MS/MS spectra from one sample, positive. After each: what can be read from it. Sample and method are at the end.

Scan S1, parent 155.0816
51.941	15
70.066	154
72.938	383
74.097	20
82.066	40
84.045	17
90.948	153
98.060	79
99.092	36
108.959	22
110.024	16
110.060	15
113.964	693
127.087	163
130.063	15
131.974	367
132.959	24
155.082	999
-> Composition C7H11N2O2+; not identified further. Some main peaks are unassigned, so the spectrum may be mixed. Observed at 8.6 min.

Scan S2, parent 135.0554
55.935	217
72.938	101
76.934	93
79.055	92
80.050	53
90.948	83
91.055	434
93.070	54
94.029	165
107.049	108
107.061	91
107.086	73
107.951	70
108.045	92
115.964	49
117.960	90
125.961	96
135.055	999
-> Composition C7H7N2O+; not identified further. Observed at 8.6 min.

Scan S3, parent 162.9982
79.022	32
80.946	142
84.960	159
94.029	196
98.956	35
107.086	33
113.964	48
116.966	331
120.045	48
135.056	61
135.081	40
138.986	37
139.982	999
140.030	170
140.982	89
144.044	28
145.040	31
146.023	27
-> Reads as inorganic or metal-containing ion. Confidence 0.80. Observed at 8.6 min.

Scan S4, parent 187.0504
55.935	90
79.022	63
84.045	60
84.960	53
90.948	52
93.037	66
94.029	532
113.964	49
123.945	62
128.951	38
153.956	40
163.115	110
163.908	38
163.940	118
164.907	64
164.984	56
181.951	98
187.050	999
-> Possibly a dimer of the ion at 94.029. Small ions: 94.029 C5H4NO+. Observed at 8.7 min.

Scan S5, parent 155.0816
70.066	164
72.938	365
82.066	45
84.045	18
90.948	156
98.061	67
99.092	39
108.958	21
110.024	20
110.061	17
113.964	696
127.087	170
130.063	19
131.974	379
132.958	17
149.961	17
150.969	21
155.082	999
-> Composition C7H11N2O2+; not identified further. Some main peaks are unassigned, so the spectrum may be mixed. Observed at 9.1 min.

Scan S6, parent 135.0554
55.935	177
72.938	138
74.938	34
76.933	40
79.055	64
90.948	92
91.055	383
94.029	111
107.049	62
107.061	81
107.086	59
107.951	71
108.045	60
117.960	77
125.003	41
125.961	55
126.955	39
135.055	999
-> Composition C7H7N2O+; not identified further. Observed at 9.1 min.

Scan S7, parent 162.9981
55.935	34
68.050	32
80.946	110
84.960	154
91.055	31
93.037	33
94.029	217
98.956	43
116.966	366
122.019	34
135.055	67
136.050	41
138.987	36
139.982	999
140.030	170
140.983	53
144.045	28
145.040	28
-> Reads as inorganic or metal-containing ion. Confidence 0.80. Observed at 9.1 min.

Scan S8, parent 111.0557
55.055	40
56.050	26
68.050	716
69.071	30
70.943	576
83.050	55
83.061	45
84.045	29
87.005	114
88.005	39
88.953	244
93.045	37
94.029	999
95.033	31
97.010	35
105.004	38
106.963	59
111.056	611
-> Ion C5H7N2O+, likely [M+H]+ of C5H6N2O; structure open. Confidence 0.86. Observed at 9.4 min.
Peak assignments: m/z 55.055 C4H7+ (loss of CN2O) | m/z 68.050 C4H6N+ (loss of HNCO) | m/z 83.061 C4H7N2+ (loss of CO) | m/z 94.029 C5H4NO+ (loss of NH3) | m/z 111.056 C5H7N2O+ precursor
Structure candidates for C5H6N2O [M+H]+, most likely first: 1H-Pyrrole-2-carboxamide, NC(=O)c1ccc[nH]1, p=8% | 1,3-dihydro-1,3-diazepin-2-one, O=C1NC=CC=CN1, p=8% | 2,4-diazabicyclo[3.2.0]hept-6-en-3-one, O=C1NC2C=CC2N1, p=3% | something else, p=81%

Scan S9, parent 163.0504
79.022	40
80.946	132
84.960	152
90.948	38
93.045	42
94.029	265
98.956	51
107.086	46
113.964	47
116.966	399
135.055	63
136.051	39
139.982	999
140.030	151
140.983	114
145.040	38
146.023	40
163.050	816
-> Best ion formula, uncertain: C8H7N2O2+. This spectrum alone may not be enough to confirm it. Some main peaks are unassigned, so the spectrum may be mixed. Observed at 9.7 min.

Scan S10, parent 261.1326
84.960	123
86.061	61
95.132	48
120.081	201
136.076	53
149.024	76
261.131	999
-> Small ions: 136.076 C8H10NO+, 120.081 C8H10N+. Commonly read as 136.076 (tyrosine immonium), 120.081 (phenylalanine immonium), though other structures fit. Observed at 9.9 min.

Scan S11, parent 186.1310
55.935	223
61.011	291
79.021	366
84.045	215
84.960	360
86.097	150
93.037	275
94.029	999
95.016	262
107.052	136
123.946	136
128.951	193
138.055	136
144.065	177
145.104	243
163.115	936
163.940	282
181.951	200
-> Small ions: 86.097 C5H12N+. Commonly read as 86.097 (leucine or isoleucine immonium), though other structures fit. Observed at 9.9 min.

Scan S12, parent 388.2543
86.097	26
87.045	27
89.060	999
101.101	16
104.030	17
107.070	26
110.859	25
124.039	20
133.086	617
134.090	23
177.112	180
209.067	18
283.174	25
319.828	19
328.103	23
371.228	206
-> Tentatively Octaethylene glycol, OCCOCCOCCOCCOCCOCCOCCOCCO (C16H34O9, [M+NH4]+). Class: Organooxygen compounds. Confidence 0.60. Observed at 9.9 min.
Peak assignments: m/z 89.060 C4H9O2+ | m/z 133.086 C6H13O3+ | m/z 177.112 C8H17O4+ | m/z 371.228 C16H35O9+ (loss of NH3)
Structure candidates for C16H34O9 [M+NH4]+, most likely first: Octaethylene glycol, OCCOCCOCCOCCOCCOCCOCCOCCO, p=60% | something else, p=40%

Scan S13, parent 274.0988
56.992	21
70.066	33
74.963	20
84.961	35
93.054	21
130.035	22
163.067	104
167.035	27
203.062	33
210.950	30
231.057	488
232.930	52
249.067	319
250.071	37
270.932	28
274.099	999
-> Reads as metal adduct ion. Confidence 0.55. Observed at 10.0 min.

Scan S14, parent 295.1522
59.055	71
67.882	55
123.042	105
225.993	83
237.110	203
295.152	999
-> Best ion formula, uncertain: C14H24NaO5+. This scan alone may not settle the call. Confidence 0.83. Observed at 10.0 min.
Peak assignments: m/z 123.042 C5H8NaO2+ (loss of C9H16O3) | m/z 237.110 C11H18NaO4+ (loss of C3H6O) | m/z 295.152 C14H24NaO5+ precursor

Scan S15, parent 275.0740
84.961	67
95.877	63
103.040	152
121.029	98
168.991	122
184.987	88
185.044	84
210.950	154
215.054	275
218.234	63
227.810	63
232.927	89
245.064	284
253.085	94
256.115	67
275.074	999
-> Mass differences fit CH2O to 245.064, C2H4O2 to 215.054. Small ions: 103.040 C4H7O3+. Observed at 10.1 min.

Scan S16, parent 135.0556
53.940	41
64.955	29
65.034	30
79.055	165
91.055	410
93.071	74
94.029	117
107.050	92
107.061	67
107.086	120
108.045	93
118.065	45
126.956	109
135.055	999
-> Composition C7H7N2O+; not identified further. Observed at 10.1 min.

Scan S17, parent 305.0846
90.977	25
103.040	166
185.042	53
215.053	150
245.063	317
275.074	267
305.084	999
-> Best ion formula, uncertain: C10H18NaO9+. Confidence 0.62. Observed at 10.1 min.
Peak assignments: m/z 103.040 C4H7O3+ | m/z 185.042 C6H10NaO5+ (loss of C4H8O4) | m/z 215.053 C7H12NaO6+ (loss of C3H6O3) | m/z 245.063 C8H14NaO7+ (loss of C2H4O2) | m/z 275.074 C9H16NaO8+ (loss of CH2O) | m/z 305.084 C10H18NaO9+ precursor

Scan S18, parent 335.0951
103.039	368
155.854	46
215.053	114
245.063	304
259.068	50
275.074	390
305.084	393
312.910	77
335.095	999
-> Ion C11H20NaO10+, likely [M+Na]+ of C11H20O10; structure open. Confidence 0.89. Observed at 10.1 min.
Peak assignments: m/z 103.039 C4H7O3+ | m/z 215.053 C7H12NaO6+ (loss of C4H8O4) | m/z 275.074 C9H16NaO8+ (loss of C2H4O2) | m/z 335.095 C11H20NaO10+ precursor
Structure candidates for C11H20O10 [M+Na]+, most likely first: CC(=O)OCOCOCOCOCOCOCOC(C)=O, p=17% | something else, p=83%

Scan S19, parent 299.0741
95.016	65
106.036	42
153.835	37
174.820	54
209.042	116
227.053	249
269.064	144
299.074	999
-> Best ion formula, uncertain: C11H16NaO8+. Confidence 0.56. Observed at 10.2 min.
Peak assignments: m/z 209.042 C8H10NaO5+ (loss of C3H6O3) | m/z 227.053 C8H12NaO6+ (loss of C3H4O2) | m/z 269.064 C10H14NaO7+ (loss of CH2O) | m/z 299.074 C11H16NaO8+ precursor

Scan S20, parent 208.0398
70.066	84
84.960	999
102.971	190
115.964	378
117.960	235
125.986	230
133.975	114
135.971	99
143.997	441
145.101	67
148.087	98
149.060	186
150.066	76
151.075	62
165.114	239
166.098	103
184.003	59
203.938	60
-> Reads as calcium adduct ion (CaC7H10N3O2+). Confidence 0.80. Observed at 10.2 min.

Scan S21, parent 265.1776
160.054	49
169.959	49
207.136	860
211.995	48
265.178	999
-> Best ion formula, uncertain: C14H26NaO3+. Confidence 0.71. Observed at 10.3 min.
Peak assignments: m/z 207.136 C11H20NaO2+ (loss of C3H6O) | m/z 265.178 C14H26NaO3+ precursor

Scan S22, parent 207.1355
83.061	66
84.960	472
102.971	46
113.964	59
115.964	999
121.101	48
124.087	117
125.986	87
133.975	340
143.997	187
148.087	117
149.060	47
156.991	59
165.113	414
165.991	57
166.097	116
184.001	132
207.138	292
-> Small ions: 124.087 C6H10N3+. Observed at 10.3 min.

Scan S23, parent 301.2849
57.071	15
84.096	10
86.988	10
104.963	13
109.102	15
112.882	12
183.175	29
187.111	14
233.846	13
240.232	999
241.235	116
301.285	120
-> [M+H]+ of C17H36N2O2; probably lauramidopropyl dimethylamine oxide, CCCCCCCCCCCC(=O)NCCC[N+](C)(C)[O-] or a near isomer. Class: Fatty Acyls. Confidence 0.76. Observed at 10.3 min.
Peak assignments: m/z 240.232 C15H30NO+ (loss of C2H7NO) | m/z 301.285 C17H37N2O2+ precursor
Structure candidates for C17H36N2O2 [M+H]+, most likely first: lauramidopropyl dimethylamine oxide, CCCCCCCCCCCC(=O)NCCC[N+](C)(C)[O-], p=76% | something else, p=24%

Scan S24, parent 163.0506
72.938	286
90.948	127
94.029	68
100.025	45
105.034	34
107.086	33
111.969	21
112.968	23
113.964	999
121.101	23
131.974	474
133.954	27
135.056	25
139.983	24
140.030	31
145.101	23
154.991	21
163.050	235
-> Best ion formula, uncertain: C8H7N2O2+. Some main peaks are unassigned, so the spectrum may be mixed. Observed at 10.3 min.

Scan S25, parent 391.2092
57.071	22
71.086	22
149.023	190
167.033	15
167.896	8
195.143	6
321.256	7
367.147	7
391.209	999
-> Small ions: 71.086 C5H11+. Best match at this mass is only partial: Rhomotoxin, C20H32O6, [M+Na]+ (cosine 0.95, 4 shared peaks). Observed at 10.3 min.

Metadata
MS platform: Q Exactive
Sample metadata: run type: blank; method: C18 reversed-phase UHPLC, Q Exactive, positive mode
Data set: Lab Serum Samples - No Phree Kit 020520
